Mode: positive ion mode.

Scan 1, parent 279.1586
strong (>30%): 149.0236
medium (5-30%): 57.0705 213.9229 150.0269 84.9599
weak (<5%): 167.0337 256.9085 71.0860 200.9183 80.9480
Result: Ion formula C16H23O4+; adduct and structure open. This scan alone may not settle the call. (p = 0.93). Elutes at 4 s.
Ranked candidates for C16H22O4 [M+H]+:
- Diisobutyl phthalate, CC(C)COC(=O)c1ccccc1C(=O)OCC(C)C 6%
- Octyl hydrogen phthalate, CCCCCCCCOC(=O)c1ccccc1C(=O)O 4%
- Dibutyl phthalate, CCCCOC(=O)c1ccccc1C(=O)OCCCC 3%
- something else 87%
Peaks:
- 167.0337 C8H7O4+
- 149.0236 C8H5O3+
- 57.0705 C4H9+

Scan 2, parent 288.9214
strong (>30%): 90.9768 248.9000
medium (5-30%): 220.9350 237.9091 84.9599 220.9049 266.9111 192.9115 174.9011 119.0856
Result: Likely inorganic or metal-containing ion. (p = 0.80). Elutes at 8 s.

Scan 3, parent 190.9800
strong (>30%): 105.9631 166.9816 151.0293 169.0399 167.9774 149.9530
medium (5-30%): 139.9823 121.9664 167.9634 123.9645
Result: Likely inorganic or metal-containing ion. (p = 0.80). Elutes at 9 s.

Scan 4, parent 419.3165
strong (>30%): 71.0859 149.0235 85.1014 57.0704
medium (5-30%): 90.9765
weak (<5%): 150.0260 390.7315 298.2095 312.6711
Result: C26H43O4+; most likely C26H42O4 as [M+H]+. No structure assigned. Class: Benzene and substituted derivatives. (p = 0.98). Elutes at 13 s.
Ranked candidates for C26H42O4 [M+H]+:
- Diisononyl phthalate, CC(C)CCCCCCOC(=O)c1ccccc1C(=O)OCCCCCCC(C)C 30%
- Bis(3,5,5-trimethylhexyl) phthalate, CC(CCOC(=O)c1ccccc1C(=O)OCCC(C)CC(C)(C)C)CC(C)(C)C 5%
- bis(2,4-dimethylheptyl) benzene-1,2-dicarboxylate, CCCC(C)CC(C)COC(=O)c1ccccc1C(=O)OCC(C)CC(C)CCC 3%
- something else 62%
Peaks:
- 149.0235 C8H5O3+
- 85.1014 C6H13+
- 71.0859 C5H11+
- 57.0704 C4H9+

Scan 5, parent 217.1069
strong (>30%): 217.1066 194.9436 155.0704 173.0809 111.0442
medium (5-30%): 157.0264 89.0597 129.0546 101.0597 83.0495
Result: Ion formula C10H17O5+; adduct and structure open. This scan alone may not settle the call. (p = 0.97). Elutes at 13 s.
Peaks:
- 217.1066 precursor
- 173.0809 C8H13O4+
- 155.0704 C8H11O3+
- 129.0546 C6H9O3+
- 111.0442 C6H7O2+
- 101.0597 C5H9O2+
- 89.0597 C4H9O2+
- 83.0495 C5H7O+

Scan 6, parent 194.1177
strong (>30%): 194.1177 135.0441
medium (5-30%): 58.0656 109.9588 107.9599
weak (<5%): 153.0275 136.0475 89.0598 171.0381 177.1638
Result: C11H16NO2+; most likely C11H15NO2 as [M+H]+. No structure assigned. Class: Benzene and substituted derivatives. (p = 0.89). Elutes at 14 s.
Peaks:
- 194.1177 precursor
- 135.0441 C8H7O2+
- 58.0656 C3H8N+

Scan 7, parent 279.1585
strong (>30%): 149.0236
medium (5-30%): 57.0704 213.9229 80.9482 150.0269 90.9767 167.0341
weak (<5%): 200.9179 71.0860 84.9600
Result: C16H23O4+; most likely C16H22O4 as [M+H]+. No structure assigned. Class: Benzene and substituted derivatives. (p = 0.98). Elutes at 14 s.
Ranked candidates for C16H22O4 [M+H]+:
- Dibutyl phthalate, CCCCOC(=O)c1ccccc1C(=O)OCCCC 30%
- Diisobutyl phthalate, CC(C)COC(=O)c1ccccc1C(=O)OCC(C)C 6%
- something else 64%
Peaks:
- 167.0341 C8H7O4+
- 149.0236 C8H5O3+
- 57.0704 C4H9+

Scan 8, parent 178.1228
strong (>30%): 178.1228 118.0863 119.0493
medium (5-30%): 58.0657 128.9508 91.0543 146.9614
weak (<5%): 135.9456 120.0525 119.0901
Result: Ion formula C11H16NO+; adduct and structure open. Elutes at 15 s.

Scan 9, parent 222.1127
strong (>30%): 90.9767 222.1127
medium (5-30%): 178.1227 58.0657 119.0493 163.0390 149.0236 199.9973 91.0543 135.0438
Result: Ion formula probably C12H16NO3+. Elutes at 15 s.

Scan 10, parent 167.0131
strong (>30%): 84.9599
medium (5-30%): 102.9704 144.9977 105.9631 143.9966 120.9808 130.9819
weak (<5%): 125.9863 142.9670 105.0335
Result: Likely inorganic or metal-containing ion. (p = 0.80). Elutes at 17 s.

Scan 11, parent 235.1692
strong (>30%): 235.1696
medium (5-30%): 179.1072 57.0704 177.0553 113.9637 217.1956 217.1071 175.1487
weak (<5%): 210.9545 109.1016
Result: C15H23O2+; most likely C15H22O2 as [M+H]+. No structure assigned. Elutes at 19 s.

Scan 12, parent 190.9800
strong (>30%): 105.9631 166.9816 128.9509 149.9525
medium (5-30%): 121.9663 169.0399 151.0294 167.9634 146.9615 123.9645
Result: Likely inorganic or metal-containing ion. (p = 0.80). Elutes at 24 s.

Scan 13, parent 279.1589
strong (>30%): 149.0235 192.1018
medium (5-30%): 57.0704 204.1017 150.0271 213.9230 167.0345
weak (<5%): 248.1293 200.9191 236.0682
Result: C16H23O4+; most likely C16H22O4 as [M+H]+. No structure assigned. Class: Benzene and substituted derivatives. (p = 0.85). Elutes at 24 s.
Ranked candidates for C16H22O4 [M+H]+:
- Octyl hydrogen phthalate, CCCCCCCCOC(=O)c1ccccc1C(=O)O 25%
- Diisobutyl phthalate, CC(C)COC(=O)c1ccccc1C(=O)OCC(C)C 9%
- MEHP, CCCCC(CC)COC(=O)c1ccccc1C(=O)O 8%
- Dibutyl phthalate, CCCCOC(=O)c1ccccc1C(=O)OCCCC 6%
- something else 52%
Peaks:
- 167.0345 C8H7O4+
- 149.0235 C8H5O3+
- 57.0704 C4H9+

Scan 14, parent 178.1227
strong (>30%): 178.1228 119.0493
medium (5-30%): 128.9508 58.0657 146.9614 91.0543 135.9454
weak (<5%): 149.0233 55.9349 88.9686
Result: Tentatively trimethyl(phenacyl)azanium, C[N+](C)(C)CC(=O)c1ccccc1 or a related isomer (C11H16NO, [M]+). (p = 0.51). Elutes at 25 s.
Ranked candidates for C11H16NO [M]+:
- trimethyl(phenacyl)azanium, C[N+](C)(C)CC(=O)c1ccccc1 36%
- something else 64%
Peaks:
- 178.1228 precursor
- 119.0493 C8H7O+
- 91.0543 C7H7+
- 58.0657 C3H8N+

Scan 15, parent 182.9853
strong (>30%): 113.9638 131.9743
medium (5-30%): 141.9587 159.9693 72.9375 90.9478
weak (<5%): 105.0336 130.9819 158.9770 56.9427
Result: Likely inorganic or metal-containing ion. (p = 0.80). Elutes at 25 s.

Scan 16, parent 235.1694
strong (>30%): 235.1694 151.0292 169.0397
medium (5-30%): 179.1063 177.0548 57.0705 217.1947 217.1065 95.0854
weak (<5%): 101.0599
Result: C15H23O2+; most likely C15H22O2 as [M+H]+. No structure assigned. Elutes at 30 s.

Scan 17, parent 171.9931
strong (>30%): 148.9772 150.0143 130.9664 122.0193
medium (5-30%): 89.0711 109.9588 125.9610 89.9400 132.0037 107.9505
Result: Likely inorganic or metal-containing ion. This scan alone may not settle the call. (p = 0.78). Elutes at 31 s.

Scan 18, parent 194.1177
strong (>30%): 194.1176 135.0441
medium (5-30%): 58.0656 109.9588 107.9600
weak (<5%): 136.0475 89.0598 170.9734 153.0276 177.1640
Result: C11H16NO2+; most likely C11H15NO2 as [M+H]+. No structure assigned. Class: Benzene and substituted derivatives. (p = 0.90). Elutes at 31 s.
Peaks:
- 194.1176 precursor
- 135.0441 C8H7O2+
- 58.0656 C3H8N+

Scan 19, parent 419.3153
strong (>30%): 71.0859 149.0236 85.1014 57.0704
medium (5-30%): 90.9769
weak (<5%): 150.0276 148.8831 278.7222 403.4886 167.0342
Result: C26H43O4+; most likely C26H42O4 as [M+H]+. No structure assigned. Class: Benzene and substituted derivatives. (p = 0.98). Elutes at 34 s.
Ranked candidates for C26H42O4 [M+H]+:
- Diisononyl phthalate, CC(C)CCCCCCOC(=O)c1ccccc1C(=O)OCCCCCCC(C)C 30%
- Bis(3,5,5-trimethylhexyl) phthalate, CC(CCOC(=O)c1ccccc1C(=O)OCCC(C)CC(C)(C)C)CC(C)(C)C 5%
- bis(2,4-dimethylheptyl) benzene-1,2-dicarboxylate, CCCC(C)CC(C)COC(=O)c1ccccc1C(=O)OCC(C)CC(C)CCC 3%
- something else 62%
Peaks:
- 149.0236 C8H5O3+
- 85.1014 C6H13+
- 71.0859 C5H11+
- 57.0704 C4H9+

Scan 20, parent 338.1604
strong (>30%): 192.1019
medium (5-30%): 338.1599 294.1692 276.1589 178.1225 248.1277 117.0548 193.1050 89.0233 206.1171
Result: C17H24NO6+; most likely C17H23NO6 as [M+H]+. No structure assigned. (p = 0.73). Elutes at 34 s.
Peaks:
- 338.1599 precursor
- 294.1692 C16H24NO4+
- 276.1589 C16H22NO3+
- 248.1277 C14H18NO3+
- 206.1171 C12H16NO2+
- 192.1019 C11H14NO2+
- 178.1225 C11H16NO+
- 117.0548 C5H9O3+
- 89.0233 C3H5O3+

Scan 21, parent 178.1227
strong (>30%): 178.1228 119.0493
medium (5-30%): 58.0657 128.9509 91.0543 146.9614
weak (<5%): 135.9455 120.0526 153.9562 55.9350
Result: [M]+ of C11H16NO; best candidate, uncertain: trimethyl(phenacyl)azanium, C[N+](C)(C)CC(=O)c1ccccc1. (p = 0.63). Elutes at 35 s.
Ranked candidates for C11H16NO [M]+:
- trimethyl(phenacyl)azanium, C[N+](C)(C)CC(=O)c1ccccc1 63%
- something else 37%
Peaks:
- 178.1228 precursor
- 119.0493 C8H7O+
- 91.0543 C7H7+
- 58.0657 C3H8N+

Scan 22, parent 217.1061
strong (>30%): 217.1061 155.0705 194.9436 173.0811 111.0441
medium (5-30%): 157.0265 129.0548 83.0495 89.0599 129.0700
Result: Ion formula probably C10H17O5+. This scan alone may not settle the call. (p = 0.79). Elutes at 36 s.
Ranked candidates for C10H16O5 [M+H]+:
- Lactone G (AA-DEG), O=C1CCCCC(=O)OCCOCCO1 45%
- something else 55%
Peaks:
- 217.1061 precursor
- 173.0811 C8H13O4+
- 155.0705 C8H11O3+
- 129.0548 C6H9O3+
- 111.0441 C6H7O2+
- 89.0599 C4H9O2+
- 83.0495 C5H7O+

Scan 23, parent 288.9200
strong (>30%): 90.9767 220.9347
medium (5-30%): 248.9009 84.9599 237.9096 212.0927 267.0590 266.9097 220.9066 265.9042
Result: Likely inorganic or metal-containing ion. (p = 0.80). Elutes at 36 s.

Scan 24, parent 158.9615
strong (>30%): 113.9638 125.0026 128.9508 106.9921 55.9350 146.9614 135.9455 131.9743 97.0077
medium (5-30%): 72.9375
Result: Likely inorganic or metal-containing ion. (p = 0.80). Elutes at 37 s.

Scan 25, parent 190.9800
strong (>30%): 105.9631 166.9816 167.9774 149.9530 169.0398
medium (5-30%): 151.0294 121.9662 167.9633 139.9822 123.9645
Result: Likely inorganic or metal-containing ion. (p = 0.80). Elutes at 37 s.

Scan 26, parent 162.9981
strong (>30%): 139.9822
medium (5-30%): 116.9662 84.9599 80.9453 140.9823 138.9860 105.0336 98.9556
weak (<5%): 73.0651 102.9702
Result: Likely inorganic or metal-containing ion. (p = 0.80). Elutes at 37 s.

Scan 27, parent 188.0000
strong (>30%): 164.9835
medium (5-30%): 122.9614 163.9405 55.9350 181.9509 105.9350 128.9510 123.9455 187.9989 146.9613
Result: Likely inorganic or metal-containing ion. (p = 0.80). Elutes at 39 s.

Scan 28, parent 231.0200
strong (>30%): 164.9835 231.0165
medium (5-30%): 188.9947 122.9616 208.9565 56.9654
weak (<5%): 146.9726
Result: Likely inorganic or metal-containing ion. (p = 0.80). Elutes at 39 s.

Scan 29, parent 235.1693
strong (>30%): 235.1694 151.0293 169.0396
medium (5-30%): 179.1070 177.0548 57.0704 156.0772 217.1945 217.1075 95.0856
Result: C15H23O2+; most likely C15H22O2 as [M+H]+. No structure assigned. Elutes at 40 s.

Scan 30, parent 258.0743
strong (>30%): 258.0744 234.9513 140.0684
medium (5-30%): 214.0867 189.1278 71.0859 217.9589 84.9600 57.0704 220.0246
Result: Fragments with one fitting formula: 71.0859 C5H11+, 57.0704 C4H9+. Elutes at 41 s.

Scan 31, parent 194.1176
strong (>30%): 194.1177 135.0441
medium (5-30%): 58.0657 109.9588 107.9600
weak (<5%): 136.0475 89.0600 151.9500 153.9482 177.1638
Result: C11H16NO2+; most likely C11H15NO2 as [M+H]+. No structure assigned. Class: Benzene and substituted derivatives. (p = 0.90). Elutes at 42 s.
Peaks:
- 194.1177 precursor
- 135.0441 C8H7O2+
- 58.0657 C3H8N+

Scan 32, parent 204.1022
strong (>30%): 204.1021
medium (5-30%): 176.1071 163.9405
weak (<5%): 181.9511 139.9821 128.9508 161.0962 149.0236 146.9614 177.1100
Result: Ion formula probably C12H14NO2+. Elutes at 42 s.

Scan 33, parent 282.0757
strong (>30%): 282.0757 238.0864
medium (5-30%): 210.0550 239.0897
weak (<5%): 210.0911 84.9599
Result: C16H12NO4+; most likely C16H11NO4 as [M+H]+. No structure assigned. (p = 0.82). Elutes at 43 s.
Peaks:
- 282.0757 precursor
- 238.0864 C15H12NO2+
- 210.0911 C14H12NO+
- 210.0550 C13H8NO2+

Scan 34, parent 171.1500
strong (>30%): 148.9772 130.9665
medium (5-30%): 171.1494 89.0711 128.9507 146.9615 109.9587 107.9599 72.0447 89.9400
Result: Ion formula probably C9H19N2O+. Some main peaks are unassigned, so the spectrum may be mixed. Elutes at 44 s.

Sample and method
Acquired on: Q Exactive
Material: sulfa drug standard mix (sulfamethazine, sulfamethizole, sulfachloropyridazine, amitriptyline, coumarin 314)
Run type: standard
Project: ONR RatStudy
Keywords: Sleep Deprivation
MassIVE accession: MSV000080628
